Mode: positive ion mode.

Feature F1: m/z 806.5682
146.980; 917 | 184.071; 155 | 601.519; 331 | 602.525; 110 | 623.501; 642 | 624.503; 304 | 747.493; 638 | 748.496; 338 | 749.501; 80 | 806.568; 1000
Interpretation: Ion formula probably C44H82NNaO8P+. Likely class: Glycerophospholipids. (p = 0.74). RT = 8.7 min.
Peak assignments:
- 146.980 C2H5NaO4P+
- 601.519 C39H69O4+
- 747.493 C41H73NaO8P+ (C3H9N lost)
- 806.568 C44H82NNaO8P+ (precursor)

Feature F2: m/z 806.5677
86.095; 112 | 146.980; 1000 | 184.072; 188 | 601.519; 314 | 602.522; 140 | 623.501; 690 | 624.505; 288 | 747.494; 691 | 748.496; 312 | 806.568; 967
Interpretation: Ion formula probably C44H82NNaO8P+. (p = 0.74). RT = 8.8 min.
Peak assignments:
- 86.095 C5H12N+
- 146.980 C2H5NaO4P+
- 601.519 C39H69O4+
- 747.494 C41H73NaO8P+ (C3H9N lost)
- 806.568 C44H82NNaO8P+ (precursor)

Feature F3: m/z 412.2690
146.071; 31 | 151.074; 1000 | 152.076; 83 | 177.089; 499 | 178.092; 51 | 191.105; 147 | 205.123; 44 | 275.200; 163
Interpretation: [M+NH4]+ of C22H34O6; probably CCCCCC(CC(CCc1ccc(OC)c(OC)c1)OC(C)=O)OC(C)=O or a near isomer. Likely class: Fatty Acyls. (p = 0.76). RT = 7.5 min.
Structure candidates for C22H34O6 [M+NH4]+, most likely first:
- CCCCCC(CC(CCc1ccc(OC)c(OC)c1)OC(C)=O)OC(C)=O, p=0.76
- not listed, p=0.24
Peak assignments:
- 151.074 C9H11O2+
- 177.089 C11H13O2+
- 191.105 C12H15O2+
- 205.123 C13H17O2+
- 275.200 C18H27O2+ (C4H11NO4 lost)

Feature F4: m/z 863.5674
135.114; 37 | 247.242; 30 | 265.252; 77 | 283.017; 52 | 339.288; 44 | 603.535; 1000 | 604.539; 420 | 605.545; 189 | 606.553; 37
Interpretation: Likely formula C45H83O13P ([M+H]+, ion C45H84O13P+). (p = 0.81). RT = 9.2 min.
Peak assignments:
- 265.252 C18H33O+
- 283.017 C8H12O9P+
- 339.288 C21H39O3+
- 603.535 C39H71O4+
- 605.545 C39H73O4+

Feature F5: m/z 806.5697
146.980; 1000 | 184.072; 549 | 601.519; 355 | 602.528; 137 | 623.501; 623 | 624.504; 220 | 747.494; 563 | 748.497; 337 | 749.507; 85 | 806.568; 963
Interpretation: The ion is C46H81NO8P+. Likely class: Glycerophospholipids. (p = 0.95). RT = 8.2 min.
Peak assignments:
- 184.072 C5H15NO4P+
- 601.519 C39H69O4+
- 747.494 C43H72O8P+ (C3H9N lost)
- 749.507 C43H74O8P+ (C3H7N lost)
- 806.568 C46H81NO8P+ (precursor)

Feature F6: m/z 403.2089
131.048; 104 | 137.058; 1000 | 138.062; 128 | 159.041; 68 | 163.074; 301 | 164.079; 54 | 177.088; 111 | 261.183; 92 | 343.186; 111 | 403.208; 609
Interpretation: [M+Na]+ of C21H32O6; probably Diacetoxy-6-gingerdiol, CCCCCC(CC(CCc1ccc(O)c(OC)c1)OC(C)=O)OC(C)=O or a near isomer. Likely class: Fatty Acyls. (p = 0.77). RT = 7.1 min.
Structure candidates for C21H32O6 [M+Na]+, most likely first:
- Diacetoxy-6-gingerdiol, CCCCCC(CC(CCc1ccc(O)c(OC)c1)OC(C)=O)OC(C)=O, p=0.77
- not listed, p=0.23
Peak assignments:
- 131.048 C9H7O+
- 137.058 C8H9O2+
- 159.041 C8H8NaO2+
- 163.074 C10H11O2+
- 261.183 C17H25O2+ (C4H7NaO4 lost)
- 343.186 C19H28NaO4+ (C2H4O2 lost)
- 403.208 C21H32NaO6+ (precursor)

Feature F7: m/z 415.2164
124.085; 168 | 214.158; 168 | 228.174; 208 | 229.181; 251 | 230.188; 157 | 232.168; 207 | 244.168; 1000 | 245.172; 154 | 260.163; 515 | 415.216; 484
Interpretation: Ion formula probably C22H31N4O2S+. (p = 0.64). RT = 7.0 min.
Peak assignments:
- 124.085 C6H10N3+
- 214.158 C15H20N+
- 230.188 C16H24N+ (C6H7N3O2S lost)
- 232.168 C15H22NO+ (C7H9N3OS lost)
- 244.168 C16H22NO+ (C6H9N3OS lost)
- 415.216 C22H31N4O2S+ (precursor)

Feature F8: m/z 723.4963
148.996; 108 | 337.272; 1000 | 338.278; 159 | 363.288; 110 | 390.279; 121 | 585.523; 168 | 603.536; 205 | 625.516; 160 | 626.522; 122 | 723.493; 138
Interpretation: Likely formula C41H71O8P ([M+H]+, ion C41H72O8P+). (p = 0.77). RT = 10.6 min.
Peak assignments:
- 337.272 C21H37O3+
- 363.288 C23H39O3+
- 585.523 C39H69O3+ (C2H3O5P lost)
- 625.516 C41H69O4+ (H3PO4 lost)
- 723.493 C41H72O8P+ (precursor)

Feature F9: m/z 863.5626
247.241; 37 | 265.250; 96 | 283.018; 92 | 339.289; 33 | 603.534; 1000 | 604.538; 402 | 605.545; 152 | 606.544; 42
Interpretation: Likely formula C45H83O13P ([M+H]+, ion C45H84O13P+). (p = 0.81). RT = 9.3 min.
Peak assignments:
- 265.250 C18H33O+
- 283.018 C8H12O9P+
- 603.534 C39H71O4+
- 605.545 C39H73O4+

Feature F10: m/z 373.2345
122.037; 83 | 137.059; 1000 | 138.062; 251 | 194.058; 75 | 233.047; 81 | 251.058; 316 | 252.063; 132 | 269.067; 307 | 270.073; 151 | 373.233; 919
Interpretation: [M+Na]+ of C21H34O4; probably 10-Gingerol, CCCCCCCCCC(O)CC(=O)CCc1ccc(O)c(OC)c1 or a near isomer. RT = 7.3 min

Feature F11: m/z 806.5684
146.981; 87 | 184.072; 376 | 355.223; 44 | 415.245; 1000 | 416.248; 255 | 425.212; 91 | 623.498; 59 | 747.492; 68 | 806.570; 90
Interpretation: Probably PC 38:6, C46H80NO8P, as [M+H]+. (p = 0.81). RT = 8.0 min.
Peak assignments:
- 184.072 C5H15NO4P+
- 747.492 C43H72O8P+ (C3H9N lost)
- 806.570 C46H81NO8P+ (precursor)

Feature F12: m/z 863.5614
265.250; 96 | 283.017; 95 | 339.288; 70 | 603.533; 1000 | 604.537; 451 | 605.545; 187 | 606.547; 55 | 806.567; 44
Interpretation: Likely formula C45H83O13P ([M+H]+, ion C45H84O13P+). (p = 0.81). RT = 9.1 min.
Peak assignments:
- 265.250 C18H33O+
- 283.017 C8H12O9P+
- 339.288 C21H39O3+
- 603.533 C39H71O4+
- 605.545 C39H73O4+

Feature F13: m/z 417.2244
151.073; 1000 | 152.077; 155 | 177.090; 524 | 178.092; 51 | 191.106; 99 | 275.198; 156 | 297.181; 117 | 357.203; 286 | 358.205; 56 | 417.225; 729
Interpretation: [M+Na]+ of C22H34O6; probably CCCCCC(CC(CCc1ccc(OC)c(OC)c1)OC(C)=O)OC(C)=O or a near isomer. Likely class: Fatty Acyls. (p = 0.73). RT = 7.5 min.
Structure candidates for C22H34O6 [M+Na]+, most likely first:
- CCCCCC(CC(CCc1ccc(OC)c(OC)c1)OC(C)=O)OC(C)=O, p=0.73
- not listed, p=0.27
Peak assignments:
- 177.090 C11H13O2+
- 191.106 C12H15O2+
- 417.225 C22H34NaO6+ (precursor)

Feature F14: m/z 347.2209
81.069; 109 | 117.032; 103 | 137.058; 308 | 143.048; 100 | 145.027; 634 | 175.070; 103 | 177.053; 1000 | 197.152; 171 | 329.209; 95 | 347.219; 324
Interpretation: [M+H]+ of C21H30O4, probably CCCCCCCCCC(=O)C=C(O)C=Cc1ccc(O)c(OC)c1. (p = 0.74). RT = 8.5 min.
Structure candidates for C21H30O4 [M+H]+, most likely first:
- CCCCCCCCCC(=O)C=C(O)C=Cc1ccc(O)c(OC)c1, p=0.74
- not listed, p=0.26
Peak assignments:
- 81.069 C6H9+
- 117.032 C8H5O+
- 137.058 C8H9O2+
- 143.048 C10H7O+
- 145.027 C9H5O2+
- 177.053 C10H9O3+ (C11H22O lost)
- 197.152 C12H21O2+ (piece *C(O)=CC(=O)CCCCCCCCC)
- 329.209 C21H29O3+ (H2O lost)
- 347.219 C21H31O4+ (precursor)

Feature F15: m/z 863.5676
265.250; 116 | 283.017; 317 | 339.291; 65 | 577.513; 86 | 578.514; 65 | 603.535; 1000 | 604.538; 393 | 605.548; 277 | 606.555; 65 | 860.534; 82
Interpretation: Likely formula C45H83O13P ([M+H]+, ion C45H84O13P+). (p = 0.81). RT = 8.7 min.
Peak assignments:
- 265.250 C18H33O+
- 283.017 C8H12O9P+
- 577.513 C37H69O4+
- 603.535 C39H71O4+
- 605.548 C39H73O4+

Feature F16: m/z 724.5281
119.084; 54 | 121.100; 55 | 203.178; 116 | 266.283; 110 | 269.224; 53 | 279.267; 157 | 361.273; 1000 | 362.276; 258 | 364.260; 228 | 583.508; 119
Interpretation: Tentatively the lipid PE O-36:5 (C41H74NO7P, [M+H]+). (p = 0.55). RT = 9.5 min.
Peak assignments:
- 119.084 C9H11+
- 121.100 C9H13+
- 203.178 C15H23+
- 266.283 C18H36N+
- 269.224 C20H29+
- 279.267 C19H35O+
- 361.273 C23H37O3+
- 583.508 C39H67O3+ (C2H8NO4P lost)

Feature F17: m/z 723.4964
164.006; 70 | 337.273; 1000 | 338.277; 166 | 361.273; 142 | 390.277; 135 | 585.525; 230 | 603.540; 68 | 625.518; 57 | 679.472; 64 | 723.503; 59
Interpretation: Likely formula C41H71O8P ([M+H]+, ion C41H72O8P+). Likely class: Glycerophospholipids. (p = 0.78). RT = 10.3 min.
Peak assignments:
- 337.273 C21H37O3+
- 361.273 C23H37O3+
- 585.525 C39H69O3+ (C2H3O5P lost)
- 625.518 C41H69O4+ (H3PO4 lost)

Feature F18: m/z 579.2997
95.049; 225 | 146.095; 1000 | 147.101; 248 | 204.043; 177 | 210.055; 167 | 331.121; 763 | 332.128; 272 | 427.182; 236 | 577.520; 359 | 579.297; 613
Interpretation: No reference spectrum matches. No confident formula. By mass alone: 146.095 C10H12N+. RT = 8.3 min

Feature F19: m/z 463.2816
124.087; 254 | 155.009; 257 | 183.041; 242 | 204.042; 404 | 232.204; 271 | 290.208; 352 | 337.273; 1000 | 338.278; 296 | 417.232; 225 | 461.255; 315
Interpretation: [M+H]+ of C23H43O7P; probably CCCCCC=CCC=CCCCCCCCC(=O)OCC(O)COP(=O)(O)OCC or a near isomer. RT = 7.5 min

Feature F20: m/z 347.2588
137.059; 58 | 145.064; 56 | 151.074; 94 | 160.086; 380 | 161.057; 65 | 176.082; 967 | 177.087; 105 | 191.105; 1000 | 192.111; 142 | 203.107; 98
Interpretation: Tentatively Methyl-10-gingerol, CCCCCCCCCC(O)CC(=O)CCc1ccc(OC)c(OC)c1 or a related isomer (C22H36O4, [M+H-H2O]+). (p = 0.51). RT = 7.7 min.
Structure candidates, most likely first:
- Methyl-10-gingerol, CCCCCCCCCC(O)CC(=O)CCc1ccc(OC)c(OC)c1 as [M+H-H2O]+, p=0.40
- 1-(3,4-dimethoxyphenyl)tetradec-4-en-6-one, CCCCCCCCC(=O)C=CCCCc1ccc(OC)c(OC)c1 as [M+H]+, p=0.03
- not listed, p=0.57
Peak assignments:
- 137.059 C8H9O2+
- 145.064 C10H9O+
- 151.074 C9H11O2+ (C13H24O lost)
- 161.057 C10H9O2+ (C12H26O lost)
- 191.105 C12H15O2+ (C10H20O lost)
- 203.107 C13H15O2+ (C9H20O lost)

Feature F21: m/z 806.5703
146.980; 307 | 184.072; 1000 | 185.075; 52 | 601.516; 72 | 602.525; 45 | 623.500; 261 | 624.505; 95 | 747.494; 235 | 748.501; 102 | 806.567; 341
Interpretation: Likely formula C46H80NO8P ([M+H]+, ion C46H81NO8P+). Likely class: Glycerophospholipids. This scan alone may not settle the call. (p = 0.88). RT = 9.8 min.
Peak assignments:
- 184.072 C5H15NO4P+
- 601.516 C39H69O4+
- 747.494 C43H72O8P+ (C3H9N lost)
- 806.567 C46H81NO8P+ (precursor)

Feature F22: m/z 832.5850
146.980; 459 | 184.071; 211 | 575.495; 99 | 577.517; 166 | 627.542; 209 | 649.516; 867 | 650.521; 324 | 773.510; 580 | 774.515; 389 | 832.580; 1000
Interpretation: Ion formula probably C46H84NNaO8P+. Likely class: Glycerophospholipids. (p = 0.61). RT = 10.1 min.
Peak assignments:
- 146.980 C2H5NaO4P+
- 773.510 C43H75NaO8P+ (C3H9N lost)
- 832.580 C46H84NNaO8P+ (precursor)

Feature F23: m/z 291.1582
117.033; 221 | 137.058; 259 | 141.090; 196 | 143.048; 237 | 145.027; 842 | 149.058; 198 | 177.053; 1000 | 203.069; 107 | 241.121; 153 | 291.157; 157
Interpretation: [M+H]+ of C17H22O4, probably 1-Dehydro-[6]-gingerdione, CCCCCC(O)=CC(=O)C=Cc1ccc(O)c(OC)c1. (p = 0.74). RT = 7.2 min.
Structure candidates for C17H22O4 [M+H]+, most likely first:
- 1-Dehydro-[6]-gingerdione, CCCCCC(O)=CC(=O)C=Cc1ccc(O)c(OC)c1, p=0.74
- not listed, p=0.26
Peak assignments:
- 117.033 C8H5O+ (C9H18O3 lost)
- 137.058 C8H9O2+ (C9H14O2 lost)
- 141.090 C8H13O2+ (piece *C(=O)C=C(O)CCCCC)
- 143.048 C10H7O+ (C7H16O3 lost)
- 145.027 C9H5O2+ (C8H18O2 lost)
- 149.058 C9H9O2+ (piece *C=Cc1ccc(O)c(OC)c1)
- 177.053 C10H9O3+ feruloyl acylium
- 203.069 C12H11O3+ (C5H12O lost)
- 241.121 C16H17O2+ (CH6O2 lost)
- 291.157 C17H23O4+ (precursor)

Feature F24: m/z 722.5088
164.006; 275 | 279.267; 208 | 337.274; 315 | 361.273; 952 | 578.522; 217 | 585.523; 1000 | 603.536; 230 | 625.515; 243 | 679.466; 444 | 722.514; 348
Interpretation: Likely formula C39H74NO7P ([M+Na]+, ion C39H74NNaO7P+). (p = 0.83). RT = 10.2 min.
Peak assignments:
- 164.006 C2H8NNaO4P+
- 279.267 C19H35O+
- 679.466 C37H69NaO7P+ (C2H5N lost)

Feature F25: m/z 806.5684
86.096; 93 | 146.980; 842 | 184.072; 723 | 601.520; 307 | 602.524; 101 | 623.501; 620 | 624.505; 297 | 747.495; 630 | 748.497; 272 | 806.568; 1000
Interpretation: The ion is C46H81NO8P+. Likely class: Glycerophospholipids. (p = 0.95). RT = 9.3 min.
Peak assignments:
- 86.096 C5H12N+
- 184.072 C5H15NO4P+
- 601.520 C39H69O4+
- 747.495 C43H72O8P+ (C3H9N lost)
- 806.568 C46H81NO8P+ (precursor)

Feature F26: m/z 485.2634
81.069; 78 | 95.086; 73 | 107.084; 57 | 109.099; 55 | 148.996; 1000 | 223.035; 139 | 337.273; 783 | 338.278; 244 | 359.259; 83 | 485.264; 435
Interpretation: Tentatively CCCCCC=CCC=CCCCCCCCC(=O)OCC(O)COP(=O)(O)OCC or a related isomer (C23H43O7P, [M+Na]+). Likely class: Glycerophospholipids. (p = 0.52). RT = 7.4 min.
Structure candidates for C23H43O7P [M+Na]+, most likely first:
- CCCCCC=CCC=CCCCCCCCC(=O)OCC(O)COP(=O)(O)OCC, p=0.36
- CCCCCC=CCC=CCCCCCCCC(=O)OCC(O)COP(=O)(OC)OC (in silico), p=0.09
- not listed, p=0.55
Peak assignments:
- 81.069 C6H9+
- 95.086 C7H11+
- 107.084 C8H11+
- 148.996 C2H7NaO4P+
- 337.273 C21H37O3+ (C2H6NaO4P lost)
- 485.264 C23H43NaO7P+ (precursor)

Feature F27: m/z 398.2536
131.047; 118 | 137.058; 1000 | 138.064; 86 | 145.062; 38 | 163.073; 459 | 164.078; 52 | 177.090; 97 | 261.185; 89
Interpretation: Tentatively Diacetoxy-6-gingerdiol, CCCCCC(CC(CCc1ccc(O)c(OC)c1)OC(C)=O)OC(C)=O or a related isomer (C21H32O6, [M+NH4]+). (p = 0.65). RT = 7.1 min.
Structure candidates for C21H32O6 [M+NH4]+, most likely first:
- Diacetoxy-6-gingerdiol, CCCCCC(CC(CCc1ccc(O)c(OC)c1)OC(C)=O)OC(C)=O, p=0.65
- not listed, p=0.35
Peak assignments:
- 131.047 C9H7O+
- 137.058 C8H9O2+
- 163.073 C10H11O2+
- 177.090 C11H13O2+
- 261.185 C17H25O2+ (C4H11NO4 lost)

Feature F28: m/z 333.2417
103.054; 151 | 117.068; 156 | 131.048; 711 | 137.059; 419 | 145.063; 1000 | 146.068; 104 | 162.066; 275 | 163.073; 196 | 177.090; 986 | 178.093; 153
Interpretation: [M+H-H2O]+ of C21H34O4; probably 10-Gingerol, CCCCCCCCCC(O)CC(=O)CCc1ccc(O)c(OC)c1 or a near isomer. Likely class: Phenols. (p = 0.73). RT = 7.3 min.
Structure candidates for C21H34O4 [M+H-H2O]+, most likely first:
- 10-Gingerol, CCCCCCCCCC(O)CC(=O)CCc1ccc(O)c(OC)c1, p=0.73
- not listed, p=0.27
Peak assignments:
- 103.054 C8H7+
- 117.068 C9H9+
- 131.048 C9H7O+
- 137.059 C8H9O2+ (C13H24O lost)
- 145.063 C10H9O+ (C11H24O2 lost)
- 163.073 C10H11O2+ (C11H22O lost)
- 177.090 C11H13O2+ (C10H20O lost)

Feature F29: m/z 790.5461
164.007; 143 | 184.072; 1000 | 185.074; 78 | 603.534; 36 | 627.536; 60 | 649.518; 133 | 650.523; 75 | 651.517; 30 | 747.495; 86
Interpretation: Ion formula probably C45H77NO8P+. RT = 11.2 min.
Peak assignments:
- 649.518 C43H69O4+ (C2H8NO4P lost)
- 650.523 C39H73NO4P+ (C6H4O4 lost)
- 747.495 C43H72O8P+ (C2H5N lost)

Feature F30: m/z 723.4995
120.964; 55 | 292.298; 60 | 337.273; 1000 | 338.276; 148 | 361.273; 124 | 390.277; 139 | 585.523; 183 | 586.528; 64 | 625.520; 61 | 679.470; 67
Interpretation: Likely formula C41H71O8P ([M+H]+, ion C41H72O8P+). Likely class: Glycerophospholipids. (p = 0.78). RT = 10.3 min.
Peak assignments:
- 337.273 C21H37O3+
- 361.273 C23H37O3+
- 585.523 C39H69O3+ (C2H3O5P lost)
- 625.520 C41H69O4+ (H3PO4 lost)
- 679.470 C39H68O7P+ (C2H4O lost)

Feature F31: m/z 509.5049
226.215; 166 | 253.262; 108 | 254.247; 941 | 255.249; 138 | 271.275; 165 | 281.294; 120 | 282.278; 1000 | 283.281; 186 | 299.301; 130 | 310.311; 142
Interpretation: Tentatively N-[2-(tetradecanoylamino)ethyl]hexadecanamide, CCCCCCCCCCCCCCCC(=O)NCCNC(=O)CCCCCCCCCCCCC or a related isomer (C32H64N2O2, [M+H]+). (p = 0.50). RT = 11.2 min.
Structure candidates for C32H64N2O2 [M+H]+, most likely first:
- N-[2-(tetradecanoylamino)ethyl]hexadecanamide, CCCCCCCCCCCCCCCC(=O)NCCNC(=O)CCCCCCCCCCCCC, p=0.50
- not listed, p=0.50
Peak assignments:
- 226.215 C14H28NO+
- 253.262 C16H33N2+
- 254.247 C16H32NO+
- 271.275 C16H35N2O+
- 281.294 C18H37N2+
- 282.278 C18H36NO+
- 299.301 C18H39N2O+
- 310.311 C20H40NO+ (C12H25NO lost)

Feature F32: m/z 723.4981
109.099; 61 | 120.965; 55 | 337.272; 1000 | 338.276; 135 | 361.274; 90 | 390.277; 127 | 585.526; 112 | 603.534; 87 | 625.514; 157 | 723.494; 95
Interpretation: Likely formula C41H71O8P ([M+H]+, ion C41H72O8P+). Likely class: Glycerophospholipids. (p = 0.79). RT = 10.6 min.
Peak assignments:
- 109.099 C8H13+
- 337.272 C21H37O3+
- 361.274 C23H37O3+
- 603.534 C39H71O4+ (C2HO4P lost)
- 625.514 C41H69O4+ (H3PO4 lost)
- 723.494 C41H72O8P+ (precursor)

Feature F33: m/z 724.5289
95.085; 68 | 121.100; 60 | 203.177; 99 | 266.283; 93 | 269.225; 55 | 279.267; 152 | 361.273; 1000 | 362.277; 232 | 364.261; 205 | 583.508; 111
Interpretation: Tentatively the lipid PE O-36:5 (C41H74NO7P, [M+H]+). (p = 0.55). RT = 9.5 min.
Peak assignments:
- 95.085 C7H11+
- 121.100 C9H13+
- 203.177 C15H23+
- 266.283 C18H36N+
- 269.225 C20H29+
- 279.267 C19H35O+
- 583.508 C39H67O3+ (C2H8NO4P lost)

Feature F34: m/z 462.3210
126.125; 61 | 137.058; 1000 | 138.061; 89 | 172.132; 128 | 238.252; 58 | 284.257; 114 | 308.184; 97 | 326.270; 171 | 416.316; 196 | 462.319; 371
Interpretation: Likely formula C27H43NO5 ([M+H]+, ion C27H44NO5+). (p = 0.83). RT = 8.0 min.
Peak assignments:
- 126.125 C8H16N+
- 137.058 C8H9O2+
- 172.132 C9H18NO2+
- 238.252 C16H32N+
- 284.257 C17H34NO2+ (C10H10O3 lost)
- 308.184 C17H26NO4+ (C10H18O lost)
- 416.316 C26H42NO3+ (CH2O2 lost)
- 462.319 C27H44NO5+ (precursor)

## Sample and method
Source given for the study: food metagenome
Acquired on: maXis
Material: food and beverage
Extract: ethanol
Method: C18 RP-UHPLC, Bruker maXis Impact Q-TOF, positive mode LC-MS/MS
Project: Global Foodomics dataset 3500
Accession: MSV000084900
